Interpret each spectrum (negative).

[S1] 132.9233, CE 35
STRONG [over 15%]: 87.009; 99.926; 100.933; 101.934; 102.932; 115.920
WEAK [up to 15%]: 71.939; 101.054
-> Likely inorganic or metal-containing ion. Retention time: 5.1 min.

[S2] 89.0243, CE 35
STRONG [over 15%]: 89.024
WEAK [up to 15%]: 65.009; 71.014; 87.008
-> Precursor loses H2O to 71.014. Tentative composition C3H5O3-. Retention time: 5.1 min.
Possible structures for C3H6O3 [M-H]- (probability): Lactic acid, CC(O)C(=O)O, p=14%; Dihydroxyacetone, O=C(CO)CO, p=11%; something else, p=75%

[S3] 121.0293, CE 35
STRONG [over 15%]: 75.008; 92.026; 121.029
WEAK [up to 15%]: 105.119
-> Tentative composition C7H5O2-. Retention time: 5.1 min.
Possible structures for C7H6O2 [M-H]- (probability): 4-hydroxybenzaldehyde, O=Cc1ccc(O)cc1, p=36%; something else, p=64%

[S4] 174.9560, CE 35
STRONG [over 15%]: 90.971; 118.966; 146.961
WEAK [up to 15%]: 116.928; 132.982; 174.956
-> Reads as calcium adduct ion (CaC3H3O6-). Retention time: 5.1 min.

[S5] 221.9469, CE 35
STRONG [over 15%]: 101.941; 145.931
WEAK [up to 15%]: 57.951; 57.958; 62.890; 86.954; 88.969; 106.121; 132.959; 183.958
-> Likely inorganic or metal-containing ion. Retention time: 5.1 min.

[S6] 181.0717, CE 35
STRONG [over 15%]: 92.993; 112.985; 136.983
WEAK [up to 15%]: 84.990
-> Tentative composition C6H13O6-. Some main peaks are unassigned, so the spectrum may be mixed. The spectrum may be mixed. Retention time: 5.1 min.

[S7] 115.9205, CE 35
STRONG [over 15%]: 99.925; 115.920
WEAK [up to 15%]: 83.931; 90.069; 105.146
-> Likely inorganic or metal-containing ion. Retention time: 5.1 min.

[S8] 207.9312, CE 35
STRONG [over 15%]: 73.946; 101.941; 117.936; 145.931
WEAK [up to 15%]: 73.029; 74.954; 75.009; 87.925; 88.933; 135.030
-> Likely inorganic or metal-containing ion. Retention time: 5.1 min.

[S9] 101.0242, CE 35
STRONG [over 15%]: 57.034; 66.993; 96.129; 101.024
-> Precursor loses CO2 to 57.034. Tentative composition C4H5O3-. The spectrum may be mixed. Retention time: 5.1 min.

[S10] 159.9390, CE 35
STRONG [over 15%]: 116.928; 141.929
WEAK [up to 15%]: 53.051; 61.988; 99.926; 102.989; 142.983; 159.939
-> Likely inorganic or metal-containing ion. Retention time: 5.1 min.

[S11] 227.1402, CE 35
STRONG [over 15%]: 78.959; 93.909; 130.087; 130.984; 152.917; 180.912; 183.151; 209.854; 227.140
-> Precursor loses CO2 to 183.151. Tentative composition C11H19N2O3-. This scan alone may not settle the call. Some main peaks are unassigned, so the spectrum may be mixed. Retention time: 5.1 min.

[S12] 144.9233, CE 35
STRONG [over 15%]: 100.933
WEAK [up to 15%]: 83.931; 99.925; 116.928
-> Likely inorganic or metal-containing ion. Retention time: 5.1 min.

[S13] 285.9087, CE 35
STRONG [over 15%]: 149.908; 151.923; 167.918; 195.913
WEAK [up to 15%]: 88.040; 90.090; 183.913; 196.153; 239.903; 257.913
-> Likely inorganic or metal-containing ion. Retention time: 5.1 min.

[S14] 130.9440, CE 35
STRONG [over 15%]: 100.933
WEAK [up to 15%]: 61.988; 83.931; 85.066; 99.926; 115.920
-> Likely inorganic or metal-containing ion. Retention time: 5.1 min.

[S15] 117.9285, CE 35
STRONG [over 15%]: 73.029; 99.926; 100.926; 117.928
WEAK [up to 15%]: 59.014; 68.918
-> Likely inorganic or metal-containing ion. Retention time: 5.1 min.

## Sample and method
Organism: Homo sapiens
Acquired on: Thermo Fusion Tribrid Orbitrap
Clinical group: ulcerative colitis
Material: colon biopsy
Treatment: after FMT-AID
Run details: factor: Post-FMT; chromatography: Reversed phase; ACQUITY UPLC CSH C18 (100 x 1 mm, 1.7 um)
Data set: Assessment of the effects of Faecal microbiota transplantation with anti-inflammatory diet (FMT-AID) on mucosal metabolome in patients with ulcerative colitis.
